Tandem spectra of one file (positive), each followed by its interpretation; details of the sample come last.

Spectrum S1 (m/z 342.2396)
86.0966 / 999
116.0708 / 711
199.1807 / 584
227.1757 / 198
Peaks explained: 116.0708 C5H10NO2+, 86.0966 C5H12N+. Tentatively Ile-Ile-Pro, CCC(C)C(N)C(=O)NC(C(=O)N1CCCC1C(=O)O)C(C)CC or a related isomer (C17H31N3O4, [M+H]+). (p = 0.52). Eluted at 122 s.
Structure candidates for C17H31N3O4 [M+H]+, most likely first: Ile-Ile-Pro, CCC(C)C(N)C(=O)NC(C(=O)N1CCCC1C(=O)O)C(C)CC (0.25) | Ile-Leu-Pro, CCC(C)C(N)C(=O)NC(CC(C)C)C(=O)N1CCCC1C(=O)O (0.08) | Leu-Ile-Pro, CCC(C)C(NC(=O)C(N)CC(C)C)C(=O)N1CCCC1C(=O)O (0.05) | Leu-Leu-Pro, CC(C)CC(N)C(=O)NC(CC(C)C)C(=O)N1CCCC1C(=O)O (0.05) | other (0.57)

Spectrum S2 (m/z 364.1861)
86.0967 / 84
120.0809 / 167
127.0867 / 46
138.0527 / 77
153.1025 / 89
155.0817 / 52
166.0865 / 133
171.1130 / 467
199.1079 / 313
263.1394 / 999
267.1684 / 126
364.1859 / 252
Fragment formulas: 263.1394 C14H19N2O3+, 199.1079 C9H15N2O3+, 171.1130 C8H15N2O2+. Likely Thr-Pro-Phe, CC(O)C(N)C(=O)N1CCCC1C(=O)NC(Cc1ccccc1)C(=O)O or a close isomer (C18H25N3O5, [M+H]+). Class: Polypeptides. (p = 0.76). Eluted at 125 s.
Structure candidates for C18H25N3O5 [M+H]+, most likely first: Thr-Pro-Phe, CC(O)C(N)C(=O)N1CCCC1C(=O)NC(Cc1ccccc1)C(=O)O (0.76) | other (0.24)

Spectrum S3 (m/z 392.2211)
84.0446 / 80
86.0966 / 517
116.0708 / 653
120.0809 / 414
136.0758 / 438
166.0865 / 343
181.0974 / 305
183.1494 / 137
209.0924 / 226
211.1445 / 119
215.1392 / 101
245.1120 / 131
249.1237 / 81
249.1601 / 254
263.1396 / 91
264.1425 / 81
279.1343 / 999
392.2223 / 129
Fragment formulas: 279.1343 C14H19N2O4+, 116.0708 C5H10NO2+, 86.0966 C5H12N+. Tentatively Ile-Pro-Tyr, CCC(C)C(N)C(=O)N1CCCC1C(=O)NC(Cc1ccc(O)cc1)C(=O)O or a related isomer (C20H29N3O5, [M+H]+). (p = 0.51). Eluted at 123 s.

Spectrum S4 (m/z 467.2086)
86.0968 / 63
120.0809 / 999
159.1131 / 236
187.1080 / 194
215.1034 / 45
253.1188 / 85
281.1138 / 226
Fragments with one fitting formula: 159.1131 C7H15N2O2+, 120.0809 C8H10N+, 86.0968 C5H12N+. Possible markers: 120.0809 (phenylalanine immonium). No formula scored well. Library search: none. Eluted at 123 s.

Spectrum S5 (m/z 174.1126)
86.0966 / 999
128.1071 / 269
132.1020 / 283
Mass differences fit C2H2O to 132.1020, CH2O2 to 128.1071. Fragment formulas: 132.1020 C6H14NO2+, 128.1071 C7H14NO+, 86.0966 C5H12N+. Tentatively N-acetyl-l-leucine, CC(=O)NC(CC(C)C)C(=O)O or a related isomer (C8H15NO3, [M+H]+). Class: Carboxylic acids and derivatives. (p = 0.63). Eluted at 120 s.
Structure candidates for C8H15NO3 [M+H]+, most likely first: N-acetyl-l-leucine, CC(=O)NC(CC(C)C)C(=O)O (0.63) | N-Acetyl-allo-isoleucine, CCC(C)C(NC(C)=O)C(=O)O (0.06) | N-acetyl-d-norleucine, CCCCC(NC(C)=O)C(=O)O (0.06) | other (0.25)

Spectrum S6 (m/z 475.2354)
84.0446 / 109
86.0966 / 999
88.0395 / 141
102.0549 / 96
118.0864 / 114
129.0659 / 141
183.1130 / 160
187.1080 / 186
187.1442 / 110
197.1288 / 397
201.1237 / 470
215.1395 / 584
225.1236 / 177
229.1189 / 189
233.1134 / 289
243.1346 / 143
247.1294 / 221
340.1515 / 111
Fragments with one fitting formula: 129.0659 C5H9N2O2+, 118.0864 C5H12NO2+, 102.0549 C4H8NO2+, 88.0395 C3H6NO2+, 86.0966 C5H12N+, 84.0446 C4H6NO+. Possible markers: 86.0966 (leucine or isoleucine immonium). No formula scored well. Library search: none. Eluted at 125 s.

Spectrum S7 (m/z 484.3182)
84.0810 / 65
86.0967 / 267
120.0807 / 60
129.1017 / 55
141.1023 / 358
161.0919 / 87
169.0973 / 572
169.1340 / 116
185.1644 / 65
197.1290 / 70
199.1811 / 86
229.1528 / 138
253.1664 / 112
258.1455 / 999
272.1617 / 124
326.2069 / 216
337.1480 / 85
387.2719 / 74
Fragments with one fitting formula: 169.1340 C9H17N2O+, 161.0919 C6H13N2O3+, 120.0807 C8H10N+, 86.0967 C5H12N+, 84.0810 C5H10N+. Possible markers: 86.0967 (leucine or isoleucine immonium). No formula scored well. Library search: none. Eluted at 123 s.

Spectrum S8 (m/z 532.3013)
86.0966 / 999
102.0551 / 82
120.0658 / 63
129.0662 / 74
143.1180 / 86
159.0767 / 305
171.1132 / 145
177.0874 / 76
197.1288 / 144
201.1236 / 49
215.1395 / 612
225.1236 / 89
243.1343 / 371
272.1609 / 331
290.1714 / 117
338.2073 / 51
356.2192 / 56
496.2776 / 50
Tentative composition C23H42N5O9+. This ion alone may not settle the call. (p = 0.70). Eluted at 122 s.

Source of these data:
Species: Bacillus subtilis
Instrument: Q Exactive
Data set: Bacillus-Fungus interaction IV
Keywords: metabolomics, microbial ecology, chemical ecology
